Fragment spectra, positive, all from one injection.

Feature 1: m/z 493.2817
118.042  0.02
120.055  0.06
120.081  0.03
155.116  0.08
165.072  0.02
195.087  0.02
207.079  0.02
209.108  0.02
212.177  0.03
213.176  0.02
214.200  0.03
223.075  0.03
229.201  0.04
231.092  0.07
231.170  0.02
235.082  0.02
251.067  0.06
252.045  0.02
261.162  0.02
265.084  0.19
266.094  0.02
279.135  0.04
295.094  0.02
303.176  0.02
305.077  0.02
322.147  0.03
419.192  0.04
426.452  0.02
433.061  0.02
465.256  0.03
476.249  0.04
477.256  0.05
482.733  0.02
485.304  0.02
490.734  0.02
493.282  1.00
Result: [M+H]+ of C28H36N4O4; a weak lead is O=C1C2c3cc(ccc3OC2c2ccc(O)cc2)C2CC(O)=NCCCN1CCCCNCCCN2 or something close to it. This scan alone may not settle the call. Confidence 0.51. Elutes at 2.4 min.
Assigned peaks: 120.055 C6H6N3+ | 120.081 C8H10N+ | 195.087 C8H11N4O2+ | 207.079 C15H11O+ | 209.108 C14H13N2+ | 212.177 C11H22N3O+ | 223.075 C15H11O2+ | 229.201 C11H25N4O+ | 231.092 C16H11N2+ | 231.170 C11H23N2O3+ | 235.082 C10H11N4O3+ | 261.162 C20H21+ | 279.135 C14H19N2O4+ | 303.176 C22H23O+ | 493.282 precursor
Chance of each structure for C28H36N4O4 [M+H]+: O=C1C2c3cc(ccc3OC2c2ccc(O)cc2)C2CC(O)=NCCCN1CCCCNCCCN2, p=0.34 | O=C1CC2NCCCNCCCCN(CCCN1)C(=O)C1c3c(cccc32)OC1c1ccc(O)cc1, p=0.10 | O=C1CC2NCCCNCCCCN(CCCN1)C(=O)C=Cc1ccc(O)c(c1)Oc1ccc2cc1, p=0.05 | not listed, p=0.51

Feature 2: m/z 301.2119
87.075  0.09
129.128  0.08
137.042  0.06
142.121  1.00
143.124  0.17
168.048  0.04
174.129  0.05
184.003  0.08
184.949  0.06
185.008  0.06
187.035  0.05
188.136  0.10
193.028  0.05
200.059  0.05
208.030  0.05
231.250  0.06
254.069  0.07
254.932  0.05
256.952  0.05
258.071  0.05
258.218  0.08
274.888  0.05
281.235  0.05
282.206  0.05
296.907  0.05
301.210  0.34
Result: Best ion formula, uncertain: C15H29N2O4+. Elutes at 2.5 min.

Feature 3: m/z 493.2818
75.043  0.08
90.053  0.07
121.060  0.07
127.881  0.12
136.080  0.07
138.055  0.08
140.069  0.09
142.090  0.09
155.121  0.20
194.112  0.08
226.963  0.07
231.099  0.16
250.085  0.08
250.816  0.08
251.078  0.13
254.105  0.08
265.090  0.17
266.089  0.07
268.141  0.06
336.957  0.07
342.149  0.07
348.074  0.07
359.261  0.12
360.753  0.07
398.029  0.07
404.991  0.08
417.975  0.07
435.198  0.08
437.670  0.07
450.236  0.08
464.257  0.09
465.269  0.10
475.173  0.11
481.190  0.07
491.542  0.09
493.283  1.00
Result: The ion is C28H37N4O4+. This scan alone may not settle the call. Elutes at 2.4 min.

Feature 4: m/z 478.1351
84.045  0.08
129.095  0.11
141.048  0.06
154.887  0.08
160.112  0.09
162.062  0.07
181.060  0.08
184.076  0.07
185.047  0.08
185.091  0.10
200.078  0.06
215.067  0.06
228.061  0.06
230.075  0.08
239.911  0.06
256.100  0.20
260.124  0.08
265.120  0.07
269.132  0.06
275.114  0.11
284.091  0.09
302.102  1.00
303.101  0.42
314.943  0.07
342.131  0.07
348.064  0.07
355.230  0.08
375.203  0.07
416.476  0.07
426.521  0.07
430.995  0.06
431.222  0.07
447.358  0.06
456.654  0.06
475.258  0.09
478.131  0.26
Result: Best ion formula, uncertain: C22H24NO11+. Confidence 0.53. Elutes at 2.9 min.
Assigned peaks: 84.045 C4H6NO+ | 160.112 C11H14N+ | 184.076 C12H10NO+ | 200.078 C5H14NO7+ | 269.132 C21H17+ | 275.114 C12H19O7+ | 284.091 C16H14NO4+ | 302.102 C16H16NO5+ | 303.101 C20H15O3+ | 478.131 precursor

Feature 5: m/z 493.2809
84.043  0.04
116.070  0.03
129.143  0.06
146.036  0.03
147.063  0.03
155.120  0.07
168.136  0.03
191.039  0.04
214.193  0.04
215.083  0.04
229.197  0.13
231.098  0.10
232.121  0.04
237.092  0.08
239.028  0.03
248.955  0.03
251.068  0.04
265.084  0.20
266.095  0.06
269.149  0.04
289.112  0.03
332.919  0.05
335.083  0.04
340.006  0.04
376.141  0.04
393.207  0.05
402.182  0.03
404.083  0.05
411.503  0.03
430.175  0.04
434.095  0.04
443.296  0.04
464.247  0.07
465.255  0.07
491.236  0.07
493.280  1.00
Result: [M+H]+ of C28H36N4O4; a weak lead is O=C1C2c3cc(ccc3OC2c2ccc(O)cc2)C2CC(O)=NCCCN1CCCCNCCCN2 or something close to it. This scan alone may not settle the call. Confidence 0.51. Elutes at 2.4 min.
Assigned peaks: 116.070 C5H10NO2+ | 146.036 C7H4N3O+ | 215.083 C12H11N2O2+ | 229.197 C17H25+ | 237.092 C16H13O2+ | 269.149 C13H21N2O4+ | 493.280 precursor
Chance of each structure for C28H36N4O4 [M+H]+: O=C1C2c3cc(ccc3OC2c2ccc(O)cc2)C2CC(O)=NCCCN1CCCCNCCCN2, p=0.34 | O=C1CC2NCCCNCCCCN(CCCN1)C(=O)C1c3c(cccc32)OC1c1ccc(O)cc1, p=0.10 | O=C1CC2NCCCNCCCCN(CCCN1)C(=O)C=Cc1ccc(O)c(c1)Oc1ccc2cc1, p=0.05 | not listed, p=0.51

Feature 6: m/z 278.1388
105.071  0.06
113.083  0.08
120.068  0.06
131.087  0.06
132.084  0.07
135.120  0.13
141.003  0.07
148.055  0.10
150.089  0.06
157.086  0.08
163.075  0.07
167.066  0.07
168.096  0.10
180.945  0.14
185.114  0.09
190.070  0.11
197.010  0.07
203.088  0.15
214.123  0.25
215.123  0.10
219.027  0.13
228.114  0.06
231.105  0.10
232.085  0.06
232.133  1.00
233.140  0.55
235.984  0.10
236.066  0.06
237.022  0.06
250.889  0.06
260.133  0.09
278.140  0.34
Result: Ion C15H20NO4+, likely [M+H]+ of C15H19NO4; structure open. Confidence 0.86. Elutes at 2.8 min.
Assigned peaks: 105.071 C8H9+ | 157.086 C8H13O3+ | 163.075 C10H11O2+ | 214.123 C14H16NO+ loss of CH2O2 + H2O | 232.133 C14H18NO2+ loss of CH2O2 | 278.140 precursor

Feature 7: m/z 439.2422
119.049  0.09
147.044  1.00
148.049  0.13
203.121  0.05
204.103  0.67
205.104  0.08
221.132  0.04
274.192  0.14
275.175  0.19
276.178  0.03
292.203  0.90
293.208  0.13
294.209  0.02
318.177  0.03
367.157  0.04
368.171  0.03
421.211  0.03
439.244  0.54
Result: Likely Dicoumaroyl Spermidine, O=C(C=Cc1ccc(O)cc1)NCCCCNCCCNC(=O)C=Cc1ccc(O)cc1 or a close isomer (C25H31N3O4, [M+H]+). What was isolated is the M+1 isotope of that ion. Confidence 0.73. Elutes at 2.8 min.

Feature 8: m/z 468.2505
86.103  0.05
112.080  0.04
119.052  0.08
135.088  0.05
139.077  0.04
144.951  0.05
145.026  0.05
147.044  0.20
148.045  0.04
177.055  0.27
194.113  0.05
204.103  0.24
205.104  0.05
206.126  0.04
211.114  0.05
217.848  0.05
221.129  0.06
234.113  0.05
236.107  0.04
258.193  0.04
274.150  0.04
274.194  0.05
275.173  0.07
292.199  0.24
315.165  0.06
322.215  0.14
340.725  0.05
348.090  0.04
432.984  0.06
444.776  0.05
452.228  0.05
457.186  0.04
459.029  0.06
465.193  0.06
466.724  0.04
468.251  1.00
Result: [M+H]+ of C26H33N3O5; a weak lead is COc1cc(C=CC(=O)NCCCCNCCCNC(=O)C=Cc2ccc(O)cc2)ccc1O or something close to it. Confidence 0.51. Elutes at 2.8 min.
Assigned peaks: 147.044 C9H7O2+ | 177.055 C10H9O3+ | 194.113 C6H16N3O4+ | 204.103 C12H14NO2+ | 221.129 C12H17N2O2+ | 234.113 C13H16NO3+ | 236.107 C16H14NO+ | 468.251 precursor
Chance of each structure for C26H33N3O5 [M+H]+: COc1cc(C=CC(=O)NCCCCNCCCNC(=O)C=Cc2ccc(O)cc2)ccc1O, p=0.24 | COc1cc(C=CC(=O)N(CCCCN)CCCNC(=O)C=Cc2ccc(O)cc2)ccc1O, p=0.15 | COc1cc(C=CC(=O)NCCCNCCCCNC(=O)C=Cc2ccc(O)cc2)ccc1O, p=0.10 | COc1cc(C=CC(=O)N(CCCN)CCCCNC(=O)C=Cc2ccc(O)cc2)ccc1O, p=0.07 | COc1cc(C=CC(=O)NCCCN(CCCCN)C(=O)C=Cc2ccc(O)cc2)ccc1O, p=0.06 | not listed, p=0.38

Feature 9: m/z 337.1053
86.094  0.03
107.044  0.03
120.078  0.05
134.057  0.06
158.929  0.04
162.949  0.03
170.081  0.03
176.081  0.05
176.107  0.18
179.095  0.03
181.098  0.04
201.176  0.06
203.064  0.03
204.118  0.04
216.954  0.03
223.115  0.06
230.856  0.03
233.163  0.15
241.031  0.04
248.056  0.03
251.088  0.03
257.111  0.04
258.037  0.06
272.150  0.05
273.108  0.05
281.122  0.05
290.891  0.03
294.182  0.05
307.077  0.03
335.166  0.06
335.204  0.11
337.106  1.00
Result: The ion is C18H18NaO5+. This ion alone may not settle the call. Elutes at 2.9 min.

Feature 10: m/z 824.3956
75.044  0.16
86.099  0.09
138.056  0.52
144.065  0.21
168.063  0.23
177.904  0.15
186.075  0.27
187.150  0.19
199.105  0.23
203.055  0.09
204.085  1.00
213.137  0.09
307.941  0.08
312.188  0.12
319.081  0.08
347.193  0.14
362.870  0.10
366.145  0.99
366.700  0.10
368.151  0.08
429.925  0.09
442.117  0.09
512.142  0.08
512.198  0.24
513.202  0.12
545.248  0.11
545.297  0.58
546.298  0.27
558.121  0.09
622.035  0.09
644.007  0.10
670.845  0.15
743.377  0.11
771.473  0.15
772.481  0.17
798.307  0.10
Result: Fragments with one fitting formula: 138.056 C7H8NO2+, 75.044 C3H7O2+. Elutes at 2.6 min.

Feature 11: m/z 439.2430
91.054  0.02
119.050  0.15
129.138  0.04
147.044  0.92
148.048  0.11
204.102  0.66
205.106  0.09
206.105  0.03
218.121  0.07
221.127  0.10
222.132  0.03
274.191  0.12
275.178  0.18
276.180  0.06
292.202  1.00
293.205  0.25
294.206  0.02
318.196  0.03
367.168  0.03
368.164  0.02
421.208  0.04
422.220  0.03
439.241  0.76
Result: Likely Dicoumaroyl Spermidine, O=C(C=Cc1ccc(O)cc1)NCCCCNCCCNC(=O)C=Cc1ccc(O)cc1 or a close isomer (C25H31N3O4, [M+H]+). What was isolated is the M+1 isotope of that ion. Confidence 0.74. Elutes at 2.8 min.

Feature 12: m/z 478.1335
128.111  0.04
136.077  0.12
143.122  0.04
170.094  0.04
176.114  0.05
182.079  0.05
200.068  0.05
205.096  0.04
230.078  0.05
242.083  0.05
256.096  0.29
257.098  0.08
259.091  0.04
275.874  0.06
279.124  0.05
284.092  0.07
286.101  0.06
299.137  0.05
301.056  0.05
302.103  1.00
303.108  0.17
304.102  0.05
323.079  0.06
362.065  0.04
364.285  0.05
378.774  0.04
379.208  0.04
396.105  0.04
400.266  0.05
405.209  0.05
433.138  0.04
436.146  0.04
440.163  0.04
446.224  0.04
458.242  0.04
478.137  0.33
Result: Best ion formula, uncertain: C22H24NO11+. This scan alone may not settle the call. Confidence 0.73. Elutes at 2.9 min.
Assigned peaks: 242.083 C14H12NO3+ | 256.096 C15H14NO3+ | 279.124 C15H19O5+ | 284.092 C16H14NO4+ | 301.056 C12H13O9+ | 302.103 C16H16NO5+ | 304.102 C12H18NO8+ | 362.065 C20H12NO6+ | 478.137 precursor

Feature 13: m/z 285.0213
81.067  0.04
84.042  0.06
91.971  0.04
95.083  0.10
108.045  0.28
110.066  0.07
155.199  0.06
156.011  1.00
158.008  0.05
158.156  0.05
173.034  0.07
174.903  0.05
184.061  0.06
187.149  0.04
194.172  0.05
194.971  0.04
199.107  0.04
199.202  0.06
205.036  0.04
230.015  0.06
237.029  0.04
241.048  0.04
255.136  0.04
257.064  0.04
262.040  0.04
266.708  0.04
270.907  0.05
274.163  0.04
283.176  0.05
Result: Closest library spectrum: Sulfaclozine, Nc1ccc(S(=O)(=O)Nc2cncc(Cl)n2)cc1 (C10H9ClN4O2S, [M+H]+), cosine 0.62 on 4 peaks; too weak to name it. Elutes at 2.5 min.

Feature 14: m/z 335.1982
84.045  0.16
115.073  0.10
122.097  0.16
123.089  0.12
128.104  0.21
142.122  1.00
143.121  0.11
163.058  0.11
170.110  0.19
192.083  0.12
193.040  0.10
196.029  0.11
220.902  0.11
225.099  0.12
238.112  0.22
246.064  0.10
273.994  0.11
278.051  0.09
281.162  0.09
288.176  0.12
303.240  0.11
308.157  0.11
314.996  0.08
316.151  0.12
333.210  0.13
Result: Best ion formula, uncertain: C18H27N2O4+. This scan alone may not settle the call. Confidence 0.73. Elutes at 2.6 min.
Assigned peaks: 84.045 C4H6NO+ | 122.097 C8H12N+ | 142.122 C8H16NO+

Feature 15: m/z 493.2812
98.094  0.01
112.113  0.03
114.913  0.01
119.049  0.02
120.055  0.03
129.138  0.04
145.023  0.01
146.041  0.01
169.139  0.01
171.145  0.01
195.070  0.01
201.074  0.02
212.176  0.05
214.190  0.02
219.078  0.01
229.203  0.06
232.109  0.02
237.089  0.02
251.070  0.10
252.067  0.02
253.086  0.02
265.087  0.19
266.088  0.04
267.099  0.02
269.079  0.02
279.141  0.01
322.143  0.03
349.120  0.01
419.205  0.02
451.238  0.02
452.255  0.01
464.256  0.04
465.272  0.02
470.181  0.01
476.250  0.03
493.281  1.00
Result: [M+H]+ of C28H36N4O4; a weak lead is O=C1CC2NCCCNCCCCN(CCCN1)C(=O)C1c3c(cccc32)OC1c1ccc(O)cc1 or something close to it. Confidence 0.50. Elutes at 2.5 min.
Assigned peaks: 112.113 C7H14N+ | 119.049 C8H7O+ | 120.055 C6H6N3+ | 129.138 C7H17N2+ | 212.176 C11H22N3O+ | 214.190 C11H24N3O+ | 229.203 C11H25N4O+ | 232.109 C12H14N3O2+ | 237.089 C11H13N2O4+ | 251.070 C16H11O3+ | 252.067 C15H10NO3+ | 253.086 C16H13O3+ | 265.087 C17H13O3+ | 322.143 C20H20NO3+ | 349.120 C20H17N2O4+ | 452.255 C26H34N3O4+ loss of C2H3N | 464.256 C27H34N3O4+ loss of CH3N | 493.281 precursor
Chance of each structure for C28H36N4O4 [M+H]+: O=C1C2c3cc(ccc3OC2c2ccc(O)cc2)C2CC(O)=NCCCN1CCCCNCCCN2, p=0.27 | O=C1CC2NCCCNCCCCN(CCCN1)C(=O)C=Cc1ccc(O)c(c1)Oc1ccc2cc1, p=0.15 | O=C1CC2NCCCNCCCCN(CCCN1)C(=O)C1c3c(cccc32)OC1c1ccc(O)cc1, p=0.14 | not listed, p=0.44

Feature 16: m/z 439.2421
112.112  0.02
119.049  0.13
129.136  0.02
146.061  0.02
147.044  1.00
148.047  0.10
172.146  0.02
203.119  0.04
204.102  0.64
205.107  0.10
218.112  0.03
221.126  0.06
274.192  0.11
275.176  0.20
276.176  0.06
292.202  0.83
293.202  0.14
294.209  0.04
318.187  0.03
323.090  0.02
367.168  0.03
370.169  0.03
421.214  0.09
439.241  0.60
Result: Likely Dicoumaroyl Spermidine, O=C(C=Cc1ccc(O)cc1)NCCCCNCCCNC(=O)C=Cc1ccc(O)cc1 or a close isomer (C25H31N3O4, [M+H]+). What was isolated is the M+1 isotope of that ion. Confidence 0.74. Elutes at 2.8 min.

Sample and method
Sample origin: Homo sapiens
MS platform: impact
Preparation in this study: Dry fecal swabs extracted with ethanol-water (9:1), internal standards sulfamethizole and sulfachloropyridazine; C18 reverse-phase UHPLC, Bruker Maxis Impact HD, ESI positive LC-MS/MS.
This injection: clinical group: healthy; time: day 0; method: C18 reverse phase, ESI positive, Maxis Impact HD; material: feces; extract: ethanol-water (9:1)
Data set: Malawi Legume Study
